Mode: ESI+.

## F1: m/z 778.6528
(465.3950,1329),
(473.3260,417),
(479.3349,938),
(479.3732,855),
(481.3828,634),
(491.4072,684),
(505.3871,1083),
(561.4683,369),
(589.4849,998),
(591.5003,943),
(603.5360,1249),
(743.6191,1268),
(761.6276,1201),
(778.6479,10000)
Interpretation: Neutral losses: NH3 to 761.6276, H2O + NH3 to 743.6191. RT 488 s.

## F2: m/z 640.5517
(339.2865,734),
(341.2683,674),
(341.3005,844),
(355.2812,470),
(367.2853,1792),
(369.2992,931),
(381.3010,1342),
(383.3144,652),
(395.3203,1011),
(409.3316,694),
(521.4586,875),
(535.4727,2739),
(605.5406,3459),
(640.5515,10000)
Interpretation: Best ion formula, uncertain: C38H74NO6+. Estimated probability 0.68. RT 490 s.
Peak formulas, by exact mass: m/z 341.2683 C20H37O4+ | m/z 367.2853 C22H39O4+ | m/z 369.2992 C22H41O4+ | m/z 381.3010 C23H41O4+ | m/z 383.3144 C23H43O4+ | m/z 409.3316 C25H45O4+ | m/z 521.4586 C33H61O4+ | m/z 535.4727 C34H63O4+ | m/z 640.5515 C38H74NO6+ (precursor)

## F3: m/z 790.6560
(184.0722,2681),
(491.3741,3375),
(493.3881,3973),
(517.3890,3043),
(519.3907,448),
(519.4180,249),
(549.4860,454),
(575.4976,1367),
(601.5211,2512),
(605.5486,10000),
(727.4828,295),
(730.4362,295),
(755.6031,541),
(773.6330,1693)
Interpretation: Best ion formula, uncertain: C48H88NO7+. RT 493 s.
Peak formulas, by exact mass: m/z 491.3741 C30H51O5+ | m/z 493.3881 C30H53O5+ | m/z 517.3890 C32H53O5+ | m/z 549.4860 C35H65O4+ | m/z 601.5211 C39H69O4+ | m/z 605.5486 C39H73O4+ | m/z 773.6330 C48H85O7+ loss of NH3

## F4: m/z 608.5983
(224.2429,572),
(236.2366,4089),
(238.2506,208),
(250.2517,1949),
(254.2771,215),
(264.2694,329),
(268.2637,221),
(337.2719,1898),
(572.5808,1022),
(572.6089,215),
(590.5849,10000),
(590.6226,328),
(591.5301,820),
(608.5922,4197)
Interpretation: Tentatively the lipid Cer 39:1;O2 (C39H77NO3, [M+H]+). Estimated probability 0.60. RT 494 s.
Peak formulas, by exact mass: m/z 236.2366 C16H30N+ | m/z 250.2517 C17H32N+ | m/z 572.5808 C39H74NO+ loss of 2 H2O | m/z 590.5849 C39H76NO2+ loss of H2O | m/z 608.5922 C39H78NO3+ (precursor)

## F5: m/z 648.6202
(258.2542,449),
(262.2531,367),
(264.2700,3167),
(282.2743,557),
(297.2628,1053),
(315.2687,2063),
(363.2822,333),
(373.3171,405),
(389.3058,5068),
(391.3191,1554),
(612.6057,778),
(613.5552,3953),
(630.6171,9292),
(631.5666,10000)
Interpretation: Ion formula C42H82NO3+; adduct and structure open. RT 500 s.

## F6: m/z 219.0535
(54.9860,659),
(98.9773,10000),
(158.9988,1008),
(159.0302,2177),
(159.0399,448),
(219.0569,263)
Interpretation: Likely metal adduct ion. Estimated probability 0.60. RT 502 s.

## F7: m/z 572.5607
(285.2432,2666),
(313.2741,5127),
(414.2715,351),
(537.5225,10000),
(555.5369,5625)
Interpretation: Best ion formula, uncertain: C35H74NO4+. RT 502 s.
Peak formulas, by exact mass: m/z 285.2432 C17H33O3+ | m/z 313.2741 C19H37O3+ | m/z 537.5225 C35H69O3+ loss of H2O + NH3 | m/z 555.5369 C35H71O4+ loss of NH3

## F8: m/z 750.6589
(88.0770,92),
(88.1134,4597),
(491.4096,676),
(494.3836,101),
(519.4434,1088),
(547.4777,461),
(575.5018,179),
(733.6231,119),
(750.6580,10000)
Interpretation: Best ion formula, uncertain: C46H88NO6+. Estimated probability 0.60. RT 505 s.
Peak formulas, by exact mass: m/z 491.4096 C31H55O4+ | m/z 519.4434 C33H59O4+ | m/z 750.6580 C46H88NO6+ (precursor)

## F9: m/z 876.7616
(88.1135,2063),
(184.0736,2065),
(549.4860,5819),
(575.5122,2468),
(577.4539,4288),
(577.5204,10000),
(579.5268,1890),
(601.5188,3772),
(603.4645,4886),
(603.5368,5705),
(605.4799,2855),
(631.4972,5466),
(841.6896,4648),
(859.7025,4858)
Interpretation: Fragments with one fitting formula: 88.1135 C5H14N+. RT 506 s.

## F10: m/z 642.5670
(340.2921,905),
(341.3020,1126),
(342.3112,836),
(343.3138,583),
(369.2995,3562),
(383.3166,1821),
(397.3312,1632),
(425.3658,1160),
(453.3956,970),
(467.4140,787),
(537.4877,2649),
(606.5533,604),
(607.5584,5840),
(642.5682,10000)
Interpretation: Best ion formula, uncertain: C38H76NO6+. Estimated probability 0.87. RT 508 s.
Peak formulas, by exact mass: m/z 369.2995 C22H41O4+ | m/z 383.3166 C23H43O4+ | m/z 397.3312 C24H45O4+ | m/z 425.3658 C26H49O4+ | m/z 453.3956 C28H53O4+ | m/z 467.4140 C29H55O4+ | m/z 537.4877 C34H65O4+ | m/z 642.5682 C38H76NO6+ (precursor)

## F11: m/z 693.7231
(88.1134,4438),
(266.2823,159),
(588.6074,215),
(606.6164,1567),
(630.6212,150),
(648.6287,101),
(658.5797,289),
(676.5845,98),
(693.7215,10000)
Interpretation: Tentative formulas, best first: C45H93N2O2+ (score 0.33, explains 55%). Fragments with one fitting formula: 88.1134 C5H14N+. RT 514 s.

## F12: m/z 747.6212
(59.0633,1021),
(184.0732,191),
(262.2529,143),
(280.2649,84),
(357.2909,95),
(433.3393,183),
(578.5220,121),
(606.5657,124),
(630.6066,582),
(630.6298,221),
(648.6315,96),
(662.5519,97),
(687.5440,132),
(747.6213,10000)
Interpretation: Best ion formula, uncertain: C45H83N2O6+. Another ion of the same compound would help confirm this. RT 516 s.

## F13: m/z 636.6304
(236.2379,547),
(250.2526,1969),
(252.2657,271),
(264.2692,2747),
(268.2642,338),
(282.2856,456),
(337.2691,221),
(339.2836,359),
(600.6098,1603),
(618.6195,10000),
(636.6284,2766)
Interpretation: Tentatively the lipid Cer 41:1;O2 (C41H81NO3, [M+H]+). Estimated probability 0.55. RT 523 s.
Peak formulas, by exact mass: m/z 236.2379 C16H30N+ | m/z 250.2526 C17H32N+ | m/z 264.2692 C18H34N+ | m/z 600.6098 C41H78NO+ loss of 2 H2O | m/z 618.6195 C41H80NO2+ loss of H2O | m/z 636.6284 C41H82NO3+ (precursor)

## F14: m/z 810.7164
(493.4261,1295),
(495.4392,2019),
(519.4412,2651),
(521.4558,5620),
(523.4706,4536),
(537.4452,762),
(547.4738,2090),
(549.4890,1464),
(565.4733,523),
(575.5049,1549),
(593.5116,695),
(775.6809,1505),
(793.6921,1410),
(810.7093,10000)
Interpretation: Neutral losses: NH3 to 793.6921, H2O + NH3 to 775.6809. RT 524 s.

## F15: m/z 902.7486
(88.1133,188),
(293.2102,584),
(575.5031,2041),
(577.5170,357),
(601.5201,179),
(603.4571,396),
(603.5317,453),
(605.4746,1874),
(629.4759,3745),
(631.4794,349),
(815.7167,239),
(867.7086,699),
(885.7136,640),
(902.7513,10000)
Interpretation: Best ion formula, uncertain: C55H100NO8+. RT 524 s.
Peak formulas, by exact mass: m/z 293.2102 C18H29O3+ | m/z 575.5031 C37H67O4+ | m/z 577.5170 C37H69O4+ | m/z 601.5201 C39H69O4+ | m/z 603.5317 C39H71O4+ | m/z 605.4746 C37H65O6+ | m/z 629.4759 C39H65O6+ | m/z 815.7167 C52H95O6+ loss of C3H5NO2 | m/z 867.7086 C55H95O7+ loss of H2O + NH3 | m/z 885.7136 C55H97O8+ loss of NH3 | m/z 902.7513 C55H100NO8+ (precursor)

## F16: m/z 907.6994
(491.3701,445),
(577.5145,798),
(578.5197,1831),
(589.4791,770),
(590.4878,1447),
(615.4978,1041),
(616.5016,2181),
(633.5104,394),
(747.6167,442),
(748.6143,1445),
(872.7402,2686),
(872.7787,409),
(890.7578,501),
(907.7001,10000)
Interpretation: Ion formula C55H96NaO8+; adduct and structure open. Class: Glycerolipids. Another ion of the same compound would help confirm this. Estimated probability 0.97. RT 524 s.
Peak formulas, by exact mass: m/z 577.5145 C35H70NaO4+ | m/z 907.7001 C55H96NaO8+ (precursor)

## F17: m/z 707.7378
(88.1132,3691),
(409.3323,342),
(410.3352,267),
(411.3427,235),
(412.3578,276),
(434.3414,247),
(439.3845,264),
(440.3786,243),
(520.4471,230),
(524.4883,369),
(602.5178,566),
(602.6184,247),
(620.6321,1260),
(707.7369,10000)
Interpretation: Tentative formulas, best first: C46H95N2O2+ (score 0.23, explains 29%). Fragments with one fitting formula: 88.1132 C5H14N+. RT 526 s.

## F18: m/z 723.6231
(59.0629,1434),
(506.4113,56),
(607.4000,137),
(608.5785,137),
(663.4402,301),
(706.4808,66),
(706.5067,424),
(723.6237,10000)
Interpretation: Best ion formula, uncertain: C43H83N2O6+. Another ion of the same compound would help confirm this. RT 528 s.

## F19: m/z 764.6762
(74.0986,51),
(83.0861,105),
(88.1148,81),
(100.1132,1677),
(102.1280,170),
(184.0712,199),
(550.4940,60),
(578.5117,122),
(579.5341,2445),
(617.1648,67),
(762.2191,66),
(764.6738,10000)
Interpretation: Best ion formula, uncertain: C47H90NO6+. Another ion of the same compound would help confirm this. Estimated probability 0.77. RT 528 s.
Peak formulas, by exact mass: m/z 83.0861 C6H11+ | m/z 100.1132 C6H14N+ | m/z 102.1280 C6H16N+ | m/z 578.5117 C36H68NO4+ | m/z 579.5341 C37H71O4+ | m/z 764.6738 C47H90NO6+ (precursor)

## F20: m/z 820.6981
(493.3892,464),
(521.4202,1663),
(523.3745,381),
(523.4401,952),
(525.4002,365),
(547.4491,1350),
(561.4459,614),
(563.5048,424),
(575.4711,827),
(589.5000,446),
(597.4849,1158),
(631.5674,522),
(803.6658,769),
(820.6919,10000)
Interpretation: Unassigned. RT 529 s.

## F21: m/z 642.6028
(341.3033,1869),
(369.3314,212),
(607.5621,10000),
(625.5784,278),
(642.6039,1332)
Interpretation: Best ion formula, uncertain: C39H80NO5+. RT 531 s.
Peak formulas, by exact mass: m/z 341.3033 C21H41O3+ | m/z 607.5621 C39H75O4+ loss of H2O + NH3 | m/z 642.6039 C39H80NO5+ (precursor)

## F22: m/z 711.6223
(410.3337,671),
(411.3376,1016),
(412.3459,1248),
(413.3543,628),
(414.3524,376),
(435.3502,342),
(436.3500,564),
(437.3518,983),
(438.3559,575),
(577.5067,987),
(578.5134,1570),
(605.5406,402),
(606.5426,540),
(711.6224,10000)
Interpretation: Best ion formula, uncertain: C42H83N2O6+. Another ion of the same compound would help confirm this. Estimated probability 0.89. RT 533 s.
Peak formulas, by exact mass: m/z 412.3459 C24H46NO4+ | m/z 438.3559 C26H48NO4+ | m/z 578.5134 C36H68NO4+ | m/z 606.5426 C38H72NO4+ | m/z 711.6224 C42H83N2O6+ (precursor)

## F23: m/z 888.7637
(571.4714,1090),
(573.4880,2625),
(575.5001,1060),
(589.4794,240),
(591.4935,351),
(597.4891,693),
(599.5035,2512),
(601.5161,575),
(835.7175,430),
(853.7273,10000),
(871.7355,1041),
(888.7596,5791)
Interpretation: C55H102NO7+; most likely C55H98O7 as [M+NH4]+. No structure assigned. Class: Glycerolipids. Estimated probability 0.88. RT 534 s.
Peak formulas, by exact mass: m/z 571.4714 C37H63O4+ | m/z 573.4880 C37H65O4+ | m/z 575.5001 C37H67O4+ | m/z 599.5035 C39H67O4+ | m/z 601.5161 C39H69O4+ | m/z 835.7175 C55H95O5+ loss of 2 H2O + NH3 | m/z 853.7273 C55H97O6+ loss of H2O + NH3 | m/z 871.7355 C55H99O7+ loss of NH3 | m/z 888.7596 C55H102NO7+ (precursor)

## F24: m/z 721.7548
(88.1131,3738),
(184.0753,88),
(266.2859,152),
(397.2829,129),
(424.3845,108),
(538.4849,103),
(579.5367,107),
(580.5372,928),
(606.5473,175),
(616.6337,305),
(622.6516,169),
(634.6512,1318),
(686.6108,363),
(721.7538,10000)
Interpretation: Tentative formulas, best first: C47H97N2O2+ (score 0.36, explains 50%). Fragments with one fitting formula: 88.1131 C5H14N+. RT 541 s.

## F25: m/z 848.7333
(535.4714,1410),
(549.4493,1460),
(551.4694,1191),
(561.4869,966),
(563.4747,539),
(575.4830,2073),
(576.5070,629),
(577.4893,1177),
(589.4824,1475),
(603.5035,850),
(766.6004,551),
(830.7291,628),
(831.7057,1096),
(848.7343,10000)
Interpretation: Best ion formula, uncertain: C52H98NO7+. Estimated probability 0.55. RT 541 s.
Peak formulas, by exact mass: m/z 535.4714 C34H63O4+ | m/z 549.4493 C34H61O5+ | m/z 551.4694 C34H63O5+ | m/z 561.4869 C36H65O4+ | m/z 589.4824 C37H65O5+ | m/z 603.5035 C38H67O5+ | m/z 830.7291 C52H96NO6+ loss of H2O | m/z 831.7057 C52H95O7+ loss of NH3 | m/z 848.7343 C52H98NO7+ (precursor)

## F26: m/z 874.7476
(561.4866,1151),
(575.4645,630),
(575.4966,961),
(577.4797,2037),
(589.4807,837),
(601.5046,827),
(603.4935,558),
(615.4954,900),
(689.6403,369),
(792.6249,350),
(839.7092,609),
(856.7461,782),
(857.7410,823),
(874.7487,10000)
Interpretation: Best ion formula, uncertain: C54H100NO7+. Estimated probability 0.56. RT 544 s.
Peak formulas, by exact mass: m/z 561.4866 C36H65O4+ | m/z 575.4645 C36H63O5+ | m/z 577.4797 C36H65O5+ | m/z 589.4807 C37H65O5+ | m/z 601.5046 C35H69O7+ | m/z 615.4954 C39H67O5+ | m/z 689.6403 C45H85O4+ | m/z 839.7092 C54H95O6+ loss of H2O + NH3 | m/z 856.7461 C54H98NO6+ loss of H2O | m/z 874.7487 C54H100NO7+ (precursor)

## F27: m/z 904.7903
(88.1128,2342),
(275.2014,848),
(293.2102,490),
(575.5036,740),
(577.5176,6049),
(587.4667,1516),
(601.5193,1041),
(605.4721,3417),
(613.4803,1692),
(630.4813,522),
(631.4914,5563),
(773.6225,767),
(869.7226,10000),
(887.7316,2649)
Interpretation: Best ion formula, uncertain: C56H106NO7+. RT 545 s.

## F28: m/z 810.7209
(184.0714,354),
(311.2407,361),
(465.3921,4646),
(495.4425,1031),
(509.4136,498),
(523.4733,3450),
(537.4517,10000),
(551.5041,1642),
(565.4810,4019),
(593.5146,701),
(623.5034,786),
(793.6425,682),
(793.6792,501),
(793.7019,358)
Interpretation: Best ion formula, uncertain: C49H96NO7+. RT 549 s.
Peak formulas, by exact mass: m/z 465.3921 C29H53O4+ | m/z 495.4425 C31H59O4+ | m/z 523.4733 C33H63O4+ | m/z 537.4517 C33H61O5+ | m/z 551.5041 C35H67O4+ | m/z 565.4810 C35H65O5+ | m/z 593.5146 C37H69O5+

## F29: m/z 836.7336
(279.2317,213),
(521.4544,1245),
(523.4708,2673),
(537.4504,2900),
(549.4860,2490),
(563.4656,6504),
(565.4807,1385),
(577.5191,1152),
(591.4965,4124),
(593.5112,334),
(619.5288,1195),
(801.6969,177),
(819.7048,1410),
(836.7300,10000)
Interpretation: C51H98NO7+; most likely C51H94O7 as [M+NH4]+. No structure assigned. Class: Glycerolipids. Estimated probability 0.99. RT 549 s.
Peak formulas, by exact mass: m/z 521.4544 C33H61O4+ | m/z 523.4708 C33H63O4+ | m/z 537.4504 C33H61O5+ | m/z 549.4860 C35H65O4+ | m/z 563.4656 C35H63O5+ | m/z 565.4807 C35H65O5+ | m/z 577.5191 C37H69O4+ | m/z 591.4965 C37H67O5+ | m/z 593.5112 C37H69O5+ | m/z 619.5288 C39H71O5+ | m/z 819.7048 C51H95O7+ loss of NH3 | m/z 836.7300 C51H98NO7+ (precursor)

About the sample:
Organism or sample type: Homo sapiens
Method: QTOF positive mode
Material: subcutaneous adipose tissue
Treatment: before acute exercise
Dataset: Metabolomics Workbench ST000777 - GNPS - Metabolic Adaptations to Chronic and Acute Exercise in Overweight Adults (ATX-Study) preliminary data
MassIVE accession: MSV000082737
